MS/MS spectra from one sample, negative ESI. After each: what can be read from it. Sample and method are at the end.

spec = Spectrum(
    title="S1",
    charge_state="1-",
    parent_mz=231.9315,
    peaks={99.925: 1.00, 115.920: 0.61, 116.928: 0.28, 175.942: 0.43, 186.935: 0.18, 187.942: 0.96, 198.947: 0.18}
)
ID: Likely inorganic or metal-containing ion. Estimated probability 0.80. RT = 196 s CE 57.

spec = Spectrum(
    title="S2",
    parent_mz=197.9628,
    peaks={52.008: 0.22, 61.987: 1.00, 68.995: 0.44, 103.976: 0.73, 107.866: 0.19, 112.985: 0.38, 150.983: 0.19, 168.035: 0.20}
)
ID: Reads as salt cluster ion (C2NO5F3Na-). Estimated probability 0.97. RT = 204 s CE 57.

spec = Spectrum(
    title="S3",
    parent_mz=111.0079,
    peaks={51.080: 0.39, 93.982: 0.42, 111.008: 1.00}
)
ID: Composition C5H3O3-; not identified further. A better scan would help confirm this. RT = 202 s CE 57.

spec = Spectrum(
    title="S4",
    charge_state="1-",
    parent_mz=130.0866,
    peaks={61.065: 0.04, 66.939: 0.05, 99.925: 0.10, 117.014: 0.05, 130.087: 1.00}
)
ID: Ion formula probably C6H12NO2-. RT = 193 s CE 57.

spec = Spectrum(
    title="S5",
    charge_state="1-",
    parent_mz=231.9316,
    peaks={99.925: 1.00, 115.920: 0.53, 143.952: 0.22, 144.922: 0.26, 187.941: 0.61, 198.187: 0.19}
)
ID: Likely inorganic or metal-containing ion. Estimated probability 0.80. RT = 204 s CE 57.

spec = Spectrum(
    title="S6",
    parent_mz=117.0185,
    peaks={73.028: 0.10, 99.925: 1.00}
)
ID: Composition C4H5O4-; not identified further. The spectrum may be mixed. RT = 201 s CE 57.

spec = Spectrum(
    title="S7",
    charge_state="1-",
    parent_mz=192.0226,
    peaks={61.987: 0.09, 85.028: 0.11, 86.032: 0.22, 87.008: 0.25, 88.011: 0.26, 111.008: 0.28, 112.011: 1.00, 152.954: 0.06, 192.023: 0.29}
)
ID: Composition C6H7O7-; not identified further. What was isolated is the M+1 isotope of that ion. RT = 199 s CE 57.

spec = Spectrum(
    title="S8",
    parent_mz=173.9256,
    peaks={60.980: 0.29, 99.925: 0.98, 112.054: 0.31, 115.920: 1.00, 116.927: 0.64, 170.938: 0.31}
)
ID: Likely metal adduct ion. Estimated probability 0.86. RT = 198 s CE 57.

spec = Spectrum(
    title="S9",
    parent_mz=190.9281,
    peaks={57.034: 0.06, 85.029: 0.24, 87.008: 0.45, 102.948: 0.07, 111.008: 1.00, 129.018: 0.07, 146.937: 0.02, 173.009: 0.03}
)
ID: Likely inorganic or metal-containing ion. A better scan would help confirm this. Estimated probability 0.78. The spectrum may be mixed. RT = 199 s CE 57.

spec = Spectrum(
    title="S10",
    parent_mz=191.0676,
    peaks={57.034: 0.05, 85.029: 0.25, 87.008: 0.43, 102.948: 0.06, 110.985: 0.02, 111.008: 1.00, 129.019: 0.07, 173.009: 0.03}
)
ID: Ion formula probably C6H11N2O5-. Estimated probability 0.80. The spectrum may be mixed. RT = 196 s CE 57.
Peaks: m/z 57.034 C3H5O- | m/z 85.029 C4H5O2- | m/z 87.008 C3H3O3- | m/z 111.008 C5H3O3- loss of CH8N2O2 | m/z 129.019 C5H5O4- loss of CH6N2O

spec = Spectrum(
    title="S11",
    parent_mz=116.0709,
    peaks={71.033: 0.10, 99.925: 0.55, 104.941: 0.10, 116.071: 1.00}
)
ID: Ion formula probably C5H10NO2-. RT = 202 s CE 57.

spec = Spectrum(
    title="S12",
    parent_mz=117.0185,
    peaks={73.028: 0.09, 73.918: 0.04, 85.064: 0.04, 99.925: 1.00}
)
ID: Ion formula probably C4H5O4-. The spectrum may be mixed. RT = 197 s CE 57.

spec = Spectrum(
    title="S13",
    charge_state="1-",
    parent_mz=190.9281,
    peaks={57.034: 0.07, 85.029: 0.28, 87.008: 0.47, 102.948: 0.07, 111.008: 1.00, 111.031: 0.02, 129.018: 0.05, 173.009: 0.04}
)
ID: Likely inorganic or metal-containing ion. A better scan would help confirm this. Estimated probability 0.78. The spectrum may be mixed. RT = 204 s CE 57.

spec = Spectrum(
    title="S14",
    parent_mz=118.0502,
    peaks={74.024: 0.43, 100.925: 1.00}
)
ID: Composition C4H8NO3-; not identified further. A better scan would help confirm this. RT = 203 s CE 57.

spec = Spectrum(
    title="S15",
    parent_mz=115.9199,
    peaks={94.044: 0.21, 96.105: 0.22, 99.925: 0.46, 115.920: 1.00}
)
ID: Likely inorganic or metal-containing ion. A better scan would help confirm this. Estimated probability 0.78. The spectrum may be mixed. RT = 195 s CE 57.

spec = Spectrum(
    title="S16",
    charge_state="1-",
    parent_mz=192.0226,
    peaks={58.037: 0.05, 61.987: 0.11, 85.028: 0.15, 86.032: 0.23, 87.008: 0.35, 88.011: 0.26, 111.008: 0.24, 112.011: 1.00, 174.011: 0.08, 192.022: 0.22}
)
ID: Composition C6H7O7-; not identified further. What was isolated is the M+1 isotope of that ion. RT = 204 s CE 57.

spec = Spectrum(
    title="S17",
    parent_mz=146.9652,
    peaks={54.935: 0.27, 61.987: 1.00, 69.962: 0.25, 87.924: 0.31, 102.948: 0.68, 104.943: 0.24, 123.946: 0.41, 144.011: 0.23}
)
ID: Likely inorganic or metal-containing ion. Estimated probability 0.80. The spectrum may be mixed. RT = 203 s CE 57.

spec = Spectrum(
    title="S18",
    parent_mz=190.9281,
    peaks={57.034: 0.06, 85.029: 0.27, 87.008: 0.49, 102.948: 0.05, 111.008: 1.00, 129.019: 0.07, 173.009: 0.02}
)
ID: Likely inorganic or metal-containing ion. A better scan would help confirm this. Estimated probability 0.78. The spectrum may be mixed. RT = 195 s CE 57.

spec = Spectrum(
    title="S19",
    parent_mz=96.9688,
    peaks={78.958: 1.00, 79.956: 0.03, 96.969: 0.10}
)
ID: Ion formula probably CH2ClO3-. A better scan would help confirm this. Estimated probability 0.79. RT = 200 s CE 57.
Peaks: m/z 78.958 CClO2- loss of H2O | m/z 96.969 CH2ClO3- precursor

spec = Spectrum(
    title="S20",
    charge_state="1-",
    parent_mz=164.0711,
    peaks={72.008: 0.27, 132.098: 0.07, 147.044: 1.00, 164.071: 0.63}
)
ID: Likely formula C9H11NO2 ([M-H]-, ion C9H10NO2-). Estimated probability 0.79. RT = 198 s CE 57.
Ranked candidates for C9H11NO2 [M-H]-: Phenylalanine, NC(Cc1ccccc1)C(=O)O: 30% | other: 70%
Peaks: m/z 72.008 C2H2NO2- loss of C7H8 | m/z 147.044 C9H7O2- loss of NH3 | m/z 164.071 C9H10NO2- precursor

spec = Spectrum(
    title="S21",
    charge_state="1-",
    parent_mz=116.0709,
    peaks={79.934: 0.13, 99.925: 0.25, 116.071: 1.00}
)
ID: Composition C5H10NO2-; not identified further. A better scan would help confirm this. RT = 194 s CE 57.

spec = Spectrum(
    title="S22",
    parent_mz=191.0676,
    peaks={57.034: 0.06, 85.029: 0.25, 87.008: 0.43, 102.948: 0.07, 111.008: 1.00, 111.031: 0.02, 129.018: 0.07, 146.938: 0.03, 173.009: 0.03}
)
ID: Ion formula probably C6H11N2O5-. Estimated probability 0.80. The spectrum may be mixed. RT = 201 s CE 57.
Peaks: m/z 57.034 C3H5O- | m/z 85.029 C4H5O2- | m/z 87.008 C3H3O3- | m/z 111.008 C5H3O3- loss of CH8N2O2 | m/z 129.018 C5H5O4- loss of CH6N2O

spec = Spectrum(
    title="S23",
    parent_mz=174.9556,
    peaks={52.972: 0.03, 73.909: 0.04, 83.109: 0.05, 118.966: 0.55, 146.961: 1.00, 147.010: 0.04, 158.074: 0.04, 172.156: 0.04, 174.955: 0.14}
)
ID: Likely inorganic or metal-containing ion. A better scan would help confirm this. Estimated probability 0.78. RT = 194 s CE 57.

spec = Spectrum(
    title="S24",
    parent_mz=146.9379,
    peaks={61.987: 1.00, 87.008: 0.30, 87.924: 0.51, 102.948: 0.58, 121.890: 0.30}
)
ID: Likely inorganic or metal-containing ion. Estimated probability 0.65. RT = 199 s CE 57.

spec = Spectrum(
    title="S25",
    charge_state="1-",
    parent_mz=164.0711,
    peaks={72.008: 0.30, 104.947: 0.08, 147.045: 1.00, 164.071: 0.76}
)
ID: Likely formula C9H11NO2 ([M-H]-, ion C9H10NO2-). Estimated probability 0.79. RT = 193 s CE 57.
Ranked candidates for C9H11NO2 [M-H]-: Phenylalanine, NC(Cc1ccccc1)C(=O)O: 30% | other: 70%
Peaks: m/z 72.008 C2H2NO2- loss of C7H8 | m/z 147.045 C9H7O2- loss of NH3 | m/z 164.071 C9H10NO2- precursor

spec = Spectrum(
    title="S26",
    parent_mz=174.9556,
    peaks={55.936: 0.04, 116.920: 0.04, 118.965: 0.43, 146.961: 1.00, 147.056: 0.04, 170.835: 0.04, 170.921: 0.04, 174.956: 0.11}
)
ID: Likely inorganic or metal-containing ion. A better scan would help confirm this. Estimated probability 0.78. RT = 202 s CE 57.

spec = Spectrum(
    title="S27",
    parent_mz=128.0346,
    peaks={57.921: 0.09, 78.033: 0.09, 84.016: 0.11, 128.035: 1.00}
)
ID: Ion formula probably C5H6NO3-. RT = 202 s CE 57.

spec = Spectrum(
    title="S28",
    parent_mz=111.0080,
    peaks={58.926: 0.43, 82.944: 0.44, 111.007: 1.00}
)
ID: Composition C5H3O3-; not identified further. A better scan would help confirm this. RT = 198 s CE 57.

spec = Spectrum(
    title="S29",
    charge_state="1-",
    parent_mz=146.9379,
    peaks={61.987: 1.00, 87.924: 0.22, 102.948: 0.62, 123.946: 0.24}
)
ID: Likely inorganic or metal-containing ion. Estimated probability 0.80. The spectrum may be mixed. RT = 204 s CE 57.

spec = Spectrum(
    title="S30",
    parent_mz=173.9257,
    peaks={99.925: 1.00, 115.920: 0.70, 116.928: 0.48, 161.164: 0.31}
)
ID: Likely metal adduct ion. Estimated probability 0.86. RT = 202 s CE 57.

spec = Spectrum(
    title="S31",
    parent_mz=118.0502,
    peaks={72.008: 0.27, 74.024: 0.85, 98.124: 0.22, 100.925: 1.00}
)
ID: Composition C4H8NO3-; not identified further. RT = 198 s CE 57.

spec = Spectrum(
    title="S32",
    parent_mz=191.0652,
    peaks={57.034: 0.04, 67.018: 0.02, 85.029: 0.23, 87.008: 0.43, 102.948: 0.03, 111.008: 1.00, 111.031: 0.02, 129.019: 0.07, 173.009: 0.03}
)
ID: Ion formula probably C6H11N2O5-. A better scan would help confirm this. Estimated probability 0.78. The spectrum may be mixed. RT = 192 s CE 57.
Peaks: m/z 57.034 C3H5O- | m/z 85.029 C4H5O2- | m/z 87.008 C3H3O3- | m/z 111.008 C5H3O3- loss of CH8N2O2 | m/z 129.019 C5H5O4- loss of CH6N2O

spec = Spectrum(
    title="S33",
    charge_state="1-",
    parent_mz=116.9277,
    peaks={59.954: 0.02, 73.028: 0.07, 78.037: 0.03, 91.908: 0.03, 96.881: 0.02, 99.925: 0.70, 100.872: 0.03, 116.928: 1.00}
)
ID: Likely inorganic or metal-containing ion. Estimated probability 0.65. RT = 200 s CE 57.

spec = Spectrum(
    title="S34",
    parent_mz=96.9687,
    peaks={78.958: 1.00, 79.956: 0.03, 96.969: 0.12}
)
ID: Ion formula probably CH2ClO3-. A better scan would help confirm this. Estimated probability 0.79. RT = 196 s CE 57.
Peaks: m/z 78.958 CClO2- loss of H2O | m/z 96.969 CH2ClO3- precursor

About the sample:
MS platform: Thermo Q Exactive HF hybrid Orbitrap
Run type: medium control
Material: bacterial growth medium
Medium: Brain Heart Infusion
Treatment: Dicyclominehydrochloride
Dose: 20 µM
Title: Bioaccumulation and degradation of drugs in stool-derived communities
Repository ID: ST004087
